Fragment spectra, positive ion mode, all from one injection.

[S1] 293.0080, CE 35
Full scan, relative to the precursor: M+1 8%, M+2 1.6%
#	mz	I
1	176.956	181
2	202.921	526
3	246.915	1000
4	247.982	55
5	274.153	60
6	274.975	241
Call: Reads as inorganic or metal-containing ion. This scan alone may not settle the call. tR 455 s.

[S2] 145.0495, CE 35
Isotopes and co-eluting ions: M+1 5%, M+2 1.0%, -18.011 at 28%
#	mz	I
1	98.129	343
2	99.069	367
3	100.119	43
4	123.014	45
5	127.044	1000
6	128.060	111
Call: Ion formula probably C6H9O4+. This scan alone may not settle the call. Much of the strong signal is not assigned to this ion. tR 455 s.

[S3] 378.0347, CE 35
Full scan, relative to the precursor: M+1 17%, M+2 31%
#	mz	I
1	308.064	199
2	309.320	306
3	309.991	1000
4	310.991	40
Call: Reads as inorganic or metal-containing ion. This scan alone may not settle the call. tR 456 s.

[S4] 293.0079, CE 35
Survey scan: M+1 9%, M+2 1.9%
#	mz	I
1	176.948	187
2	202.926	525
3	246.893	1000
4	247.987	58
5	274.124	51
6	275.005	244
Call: Reads as inorganic or metal-containing ion. tR 457 s.

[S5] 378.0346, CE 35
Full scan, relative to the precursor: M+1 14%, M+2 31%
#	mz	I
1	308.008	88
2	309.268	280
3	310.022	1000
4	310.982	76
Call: Reads as inorganic or metal-containing ion. This scan alone may not settle the call. tR 457 s.

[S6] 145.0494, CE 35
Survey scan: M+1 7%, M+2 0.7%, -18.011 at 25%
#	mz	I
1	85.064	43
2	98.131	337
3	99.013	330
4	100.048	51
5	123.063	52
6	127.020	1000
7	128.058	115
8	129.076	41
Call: Ion formula probably C6H9O4+. This scan alone may not settle the call. Much of the strong signal is not assigned to this ion. tR 458 s.

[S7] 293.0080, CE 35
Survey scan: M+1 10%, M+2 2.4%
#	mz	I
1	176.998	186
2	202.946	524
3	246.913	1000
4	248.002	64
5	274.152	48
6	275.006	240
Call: Reads as inorganic or metal-containing ion. This scan alone may not settle the call. tR 459 s.

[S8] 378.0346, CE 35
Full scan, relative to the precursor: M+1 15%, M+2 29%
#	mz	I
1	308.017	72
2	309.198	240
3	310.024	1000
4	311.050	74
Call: Reads as inorganic or metal-containing ion. This scan alone may not settle the call. tR 459 s.

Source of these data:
Listed for the study as a whole: Jatropha curcas, blank sample
Acquired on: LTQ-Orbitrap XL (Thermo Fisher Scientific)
Sample metadata: isolate: KDRI2022_SE15_JC0001; tissue: fruit; organism: Jatropha curcas
Study: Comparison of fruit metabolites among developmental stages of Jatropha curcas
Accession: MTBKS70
